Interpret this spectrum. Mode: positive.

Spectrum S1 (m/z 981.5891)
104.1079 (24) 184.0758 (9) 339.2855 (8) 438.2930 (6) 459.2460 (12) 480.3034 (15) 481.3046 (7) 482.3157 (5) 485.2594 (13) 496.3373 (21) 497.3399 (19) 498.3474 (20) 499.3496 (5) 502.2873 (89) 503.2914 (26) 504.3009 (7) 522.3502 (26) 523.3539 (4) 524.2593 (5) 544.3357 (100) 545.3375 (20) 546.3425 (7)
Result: A weak lead: LPE 18:1, C23H46NO7P, [2M+Na]+. This ion alone may not settle the call. Eluted at 6.7 min.
Peak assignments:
- 544.3357 C26H52NNaO7P+
- 339.2855 C19H40NaO3+
- 184.0758 C12H10NO+
- 104.1079 C5H14NO+

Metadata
Sample origin: Mus musculus
MS platform: maXis 4G
Treatment: vehicle
Material: duodenum
Extract: methanol-water (7:3)
Title: Bile acids gavage experiment
Keywords: bile acids, mice
